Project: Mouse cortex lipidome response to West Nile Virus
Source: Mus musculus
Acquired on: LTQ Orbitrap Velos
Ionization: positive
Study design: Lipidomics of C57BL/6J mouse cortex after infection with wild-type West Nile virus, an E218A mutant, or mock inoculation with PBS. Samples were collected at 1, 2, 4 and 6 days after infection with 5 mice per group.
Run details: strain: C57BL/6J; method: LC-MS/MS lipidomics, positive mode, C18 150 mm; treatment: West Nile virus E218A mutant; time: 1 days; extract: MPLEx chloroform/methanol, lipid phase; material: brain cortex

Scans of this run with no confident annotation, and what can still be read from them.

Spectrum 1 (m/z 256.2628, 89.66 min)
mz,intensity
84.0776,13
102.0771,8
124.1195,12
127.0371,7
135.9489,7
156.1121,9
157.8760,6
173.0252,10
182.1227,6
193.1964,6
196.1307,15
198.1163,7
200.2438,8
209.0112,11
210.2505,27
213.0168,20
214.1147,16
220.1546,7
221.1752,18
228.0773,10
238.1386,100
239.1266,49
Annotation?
Best ion formula, uncertain: C16H34NO+. This scan alone may not settle the call.

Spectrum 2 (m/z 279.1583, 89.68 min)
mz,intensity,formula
95.0854,29,C7H11+
104.9923,11,
109.1009,26,C8H13+
119.0865,13,
121.1007,24,C9H13+
123.0802,23,C8H11O+
123.1166,17,C9H15+
135.0798,9,C9H11O+
135.1165,12,C10H15+
137.0952,24,C9H13O+
149.0228,100,C8H5O3+
177.1285,9,
191.0679,11,
191.1032,24,
201.0462,18,
219.0558,12,
221.1148,20,
243.2101,10,
249.0827,9,
261.1432,11,
261.1655,13,
261.2195,23,
What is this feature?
C16H23O4+; most likely C16H22O4 as [M+H]+. No structure assigned. Confidence 0.89.

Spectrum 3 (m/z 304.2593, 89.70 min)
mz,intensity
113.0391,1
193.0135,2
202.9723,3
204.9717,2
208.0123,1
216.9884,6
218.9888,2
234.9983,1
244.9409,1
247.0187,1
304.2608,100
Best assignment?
The ion is C18H35NNaO+. This ion alone may not settle the call.

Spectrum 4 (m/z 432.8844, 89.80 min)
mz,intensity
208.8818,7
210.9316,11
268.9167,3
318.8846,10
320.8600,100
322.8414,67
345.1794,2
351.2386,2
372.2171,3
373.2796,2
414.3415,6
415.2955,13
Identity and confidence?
Likely inorganic or metal-containing ion. This scan alone may not settle the call. Confidence 0.78.

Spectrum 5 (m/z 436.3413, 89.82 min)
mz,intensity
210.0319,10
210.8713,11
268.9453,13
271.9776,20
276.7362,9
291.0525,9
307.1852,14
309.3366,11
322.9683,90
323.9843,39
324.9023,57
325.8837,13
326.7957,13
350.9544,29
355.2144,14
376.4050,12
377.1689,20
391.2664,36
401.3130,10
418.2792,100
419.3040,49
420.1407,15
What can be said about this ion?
Best ion formula, uncertain: C26H46NO4+. Some main peaks are unassigned, so the spectrum may be mixed.

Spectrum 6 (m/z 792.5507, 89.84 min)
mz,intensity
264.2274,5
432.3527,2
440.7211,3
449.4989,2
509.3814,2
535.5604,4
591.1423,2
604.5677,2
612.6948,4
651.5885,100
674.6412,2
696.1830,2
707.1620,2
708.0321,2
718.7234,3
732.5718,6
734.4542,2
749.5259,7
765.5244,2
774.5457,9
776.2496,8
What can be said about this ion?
The ion is C45H79NO8P+. This scan alone may not settle the call.

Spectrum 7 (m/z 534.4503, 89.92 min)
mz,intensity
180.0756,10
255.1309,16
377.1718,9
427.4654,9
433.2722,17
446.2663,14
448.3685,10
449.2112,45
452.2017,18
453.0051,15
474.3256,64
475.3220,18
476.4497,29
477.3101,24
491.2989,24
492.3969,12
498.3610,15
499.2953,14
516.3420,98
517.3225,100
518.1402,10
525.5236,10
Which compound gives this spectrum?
Best ion formula, uncertain: C33H60NO4+. This scan alone may not settle the call. Some main peaks are unassigned, so the spectrum may be mixed.

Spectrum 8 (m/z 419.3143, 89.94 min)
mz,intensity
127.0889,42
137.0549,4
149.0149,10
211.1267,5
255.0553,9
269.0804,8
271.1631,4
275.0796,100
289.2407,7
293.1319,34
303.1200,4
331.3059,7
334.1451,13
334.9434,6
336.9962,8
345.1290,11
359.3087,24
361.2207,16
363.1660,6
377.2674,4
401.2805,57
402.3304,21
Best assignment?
Best ion formula, uncertain: C26H43O4+. This scan alone may not settle the call. Some main peaks are unassigned, so the spectrum may be mixed.

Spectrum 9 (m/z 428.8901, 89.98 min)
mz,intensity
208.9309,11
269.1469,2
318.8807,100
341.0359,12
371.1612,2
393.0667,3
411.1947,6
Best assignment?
The ion is C9H16Cl6O4P+. This scan alone may not settle the call.

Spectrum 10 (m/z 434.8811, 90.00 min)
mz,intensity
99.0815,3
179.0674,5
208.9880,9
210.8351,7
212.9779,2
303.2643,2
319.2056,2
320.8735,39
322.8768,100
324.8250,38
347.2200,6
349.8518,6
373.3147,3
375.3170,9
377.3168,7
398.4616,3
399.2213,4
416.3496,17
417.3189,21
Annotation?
Likely inorganic or metal-containing ion. This scan alone may not settle the call. Confidence 0.78.
